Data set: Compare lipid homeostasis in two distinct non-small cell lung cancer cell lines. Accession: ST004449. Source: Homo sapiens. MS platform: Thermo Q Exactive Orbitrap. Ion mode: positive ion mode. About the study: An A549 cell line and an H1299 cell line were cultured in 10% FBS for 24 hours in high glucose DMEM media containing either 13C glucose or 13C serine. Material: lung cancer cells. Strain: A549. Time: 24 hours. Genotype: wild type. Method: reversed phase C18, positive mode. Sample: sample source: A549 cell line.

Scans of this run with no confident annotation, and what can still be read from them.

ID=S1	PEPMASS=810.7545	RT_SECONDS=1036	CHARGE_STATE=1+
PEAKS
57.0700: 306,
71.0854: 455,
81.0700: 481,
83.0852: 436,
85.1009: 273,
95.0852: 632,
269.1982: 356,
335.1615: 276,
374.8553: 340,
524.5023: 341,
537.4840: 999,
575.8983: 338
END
The ion is C50H100NO6+. Class: Glycerolipids. Estimated probability 1.00.
Peak formulas, by exact mass: 57.0700: C4H9+; 71.0854: C5H11+; 81.0700: C6H9+; 83.0852: C6H11+; 85.1009: C6H13+; 95.0852: C7H11+; 524.5023: C33H66NO3+

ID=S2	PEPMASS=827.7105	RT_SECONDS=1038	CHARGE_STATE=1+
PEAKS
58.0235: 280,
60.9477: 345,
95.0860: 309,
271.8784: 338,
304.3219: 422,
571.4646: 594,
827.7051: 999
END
The ion is C51H96NaO6+. Another ion of the same compound would help confirm this.

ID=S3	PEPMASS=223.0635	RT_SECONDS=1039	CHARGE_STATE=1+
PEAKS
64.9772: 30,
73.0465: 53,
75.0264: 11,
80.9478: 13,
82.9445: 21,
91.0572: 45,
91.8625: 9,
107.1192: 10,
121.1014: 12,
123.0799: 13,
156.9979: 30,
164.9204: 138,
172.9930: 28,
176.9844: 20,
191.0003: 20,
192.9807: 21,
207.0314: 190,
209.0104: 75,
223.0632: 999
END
Likely siloxane background ion. Estimated probability 0.95.

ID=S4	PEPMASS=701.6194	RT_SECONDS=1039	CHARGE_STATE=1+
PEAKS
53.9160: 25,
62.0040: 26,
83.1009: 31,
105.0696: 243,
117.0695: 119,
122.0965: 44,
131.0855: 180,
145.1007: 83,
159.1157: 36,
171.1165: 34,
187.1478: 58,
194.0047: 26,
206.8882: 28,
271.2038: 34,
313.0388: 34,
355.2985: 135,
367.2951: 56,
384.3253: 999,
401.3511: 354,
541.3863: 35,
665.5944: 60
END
Ion formula probably C44H81N2O4+. Class: Fatty Acyls. Estimated probability 0.67.
Peak formulas, by exact mass: 105.0696: C8H9+; 117.0695: C9H9+; 122.0965: C8H12N+; 131.0855: C10H11+; 145.1007: C11H13+; 187.1478: C14H19+; 355.2985: C25H39O+; 367.2951: C21H39N2O3+; 384.3253: C26H42NO+; 401.3511: C26H45N2O+; 665.5944: C44H77N2O2+ (loss of 2 H2O)
Ranked candidates for C44H80N2O4 [M+H]+: CCCCCCC(O)CCCCCCCCCCC(=O)NCc1cccc(CNC(=O)CCCCCCCCCCC(O)CCCCCC)c1 (0.47); something else (0.53)

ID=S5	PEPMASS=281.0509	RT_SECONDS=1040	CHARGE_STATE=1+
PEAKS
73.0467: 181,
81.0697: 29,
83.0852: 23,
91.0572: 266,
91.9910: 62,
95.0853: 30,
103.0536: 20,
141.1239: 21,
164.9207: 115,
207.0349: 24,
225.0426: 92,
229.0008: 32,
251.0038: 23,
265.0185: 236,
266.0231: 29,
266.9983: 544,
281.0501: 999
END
Likely siloxane background ion. Estimated probability 0.95.

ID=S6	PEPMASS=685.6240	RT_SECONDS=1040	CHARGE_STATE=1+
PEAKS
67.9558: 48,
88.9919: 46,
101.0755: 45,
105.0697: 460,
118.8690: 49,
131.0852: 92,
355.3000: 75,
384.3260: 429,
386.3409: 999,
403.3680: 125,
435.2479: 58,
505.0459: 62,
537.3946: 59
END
Ion formula probably C44H81N2O3+. Estimated probability 0.67.
Peak formulas, by exact mass: 105.0697: C8H9+; 131.0852: C10H11+; 355.3000: C25H39O+; 384.3260: C26H42NO+; 386.3409: C26H44NO+; 403.3680: C26H47N2O+
Ranked candidates for C44H80N2O3 [M+H]+: CCCCCCCCCCCCCCCCCC(=O)NCc1cccc(CNC(=O)CCCCCCCCCCC(O)CCCCCC)c1 (0.15); CCCCCCCCCCCCCCCCCC(=O)NCc1ccc(CNC(=O)CCCCCCCCCCC(O)CCCCCC)cc1 (in silico) (0.04); something else (0.81)

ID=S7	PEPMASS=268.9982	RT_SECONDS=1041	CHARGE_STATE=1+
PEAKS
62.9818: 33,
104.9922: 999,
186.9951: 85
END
Probably not a sample metabolite as such: salt cluster ion, C6H9O6Na4+. Estimated probability 0.97.

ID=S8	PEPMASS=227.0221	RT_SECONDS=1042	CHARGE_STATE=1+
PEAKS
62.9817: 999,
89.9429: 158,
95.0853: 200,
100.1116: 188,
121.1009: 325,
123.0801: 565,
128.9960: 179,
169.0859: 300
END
Unknown. The spectrum may be mixed.

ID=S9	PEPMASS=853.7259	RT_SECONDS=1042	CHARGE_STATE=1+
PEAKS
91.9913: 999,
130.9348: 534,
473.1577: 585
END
The ion is C53H98NaO6+. Another ion of the same compound would help confirm this. Much of the strong signal is not assigned to this ion.

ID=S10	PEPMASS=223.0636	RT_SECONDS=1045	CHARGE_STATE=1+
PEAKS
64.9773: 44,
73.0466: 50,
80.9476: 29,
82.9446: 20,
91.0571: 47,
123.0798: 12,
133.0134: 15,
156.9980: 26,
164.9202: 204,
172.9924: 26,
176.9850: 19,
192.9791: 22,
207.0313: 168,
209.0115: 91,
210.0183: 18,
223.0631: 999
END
Likely siloxane background ion. Estimated probability 0.95.

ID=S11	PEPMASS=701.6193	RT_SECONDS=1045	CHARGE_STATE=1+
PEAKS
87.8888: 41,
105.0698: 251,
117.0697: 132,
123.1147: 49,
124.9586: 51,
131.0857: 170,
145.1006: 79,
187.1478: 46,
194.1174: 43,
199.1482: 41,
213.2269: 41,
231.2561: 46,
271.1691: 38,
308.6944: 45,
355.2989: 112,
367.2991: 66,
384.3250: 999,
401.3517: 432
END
Ion formula probably C44H81N2O4+. Class: Fatty Acyls. Estimated probability 0.67.
Peak formulas, by exact mass: 105.0698: C8H9+; 117.0697: C9H9+; 131.0857: C10H11+; 145.1006: C11H13+; 187.1478: C14H19+; 194.1174: C11H16NO2+; 199.1482: C15H19+; 355.2989: C25H39O+; 367.2991: C26H39O+; 384.3250: C26H42NO+; 401.3517: C26H45N2O+
Ranked candidates for C44H80N2O4 [M+H]+: CCCCCCC(O)CCCCCCCCCCC(=O)NCc1cccc(CNC(=O)CCCCCCCCCCC(O)CCCCCC)c1 (0.46); something else (0.54)

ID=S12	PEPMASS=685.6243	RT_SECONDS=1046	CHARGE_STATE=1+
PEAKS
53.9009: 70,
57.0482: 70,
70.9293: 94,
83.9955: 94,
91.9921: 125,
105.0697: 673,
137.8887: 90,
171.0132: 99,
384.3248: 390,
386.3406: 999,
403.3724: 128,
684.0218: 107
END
Likely formula C44H80N2O3 ([M+H]+, ion C44H81N2O3+). This scan alone may not settle the call. Estimated probability 0.78.
Peak formulas, by exact mass: 105.0697: C8H9+; 384.3248: C26H42NO+; 386.3406: C26H44NO+
Ranked candidates for C44H80N2O3 [M+H]+: CCCCCCCCCCCCCCCCCC(=O)NCc1cccc(CNC(=O)CCCCCCCCCCC(O)CCCCCC)c1 (0.22); something else (0.78)

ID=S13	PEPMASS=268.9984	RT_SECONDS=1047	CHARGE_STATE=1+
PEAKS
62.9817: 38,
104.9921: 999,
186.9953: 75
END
Probably not a sample metabolite as such: salt cluster ion, C6H9O6Na4+. Estimated probability 0.97.

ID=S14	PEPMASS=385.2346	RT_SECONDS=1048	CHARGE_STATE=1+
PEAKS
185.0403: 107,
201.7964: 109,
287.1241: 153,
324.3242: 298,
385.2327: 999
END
Ion formula probably C22H34NaO4+.

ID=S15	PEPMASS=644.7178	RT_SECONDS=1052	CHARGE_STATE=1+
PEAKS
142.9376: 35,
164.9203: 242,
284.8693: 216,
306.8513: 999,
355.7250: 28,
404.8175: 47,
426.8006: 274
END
Likely inorganic or metal-containing ion. Estimated probability 0.80.

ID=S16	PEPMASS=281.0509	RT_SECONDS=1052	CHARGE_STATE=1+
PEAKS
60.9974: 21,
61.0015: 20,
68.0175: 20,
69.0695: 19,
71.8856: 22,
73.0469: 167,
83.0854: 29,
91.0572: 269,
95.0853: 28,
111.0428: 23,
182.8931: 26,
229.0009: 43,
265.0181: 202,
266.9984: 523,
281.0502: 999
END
Likely siloxane background ion. Estimated probability 0.95.
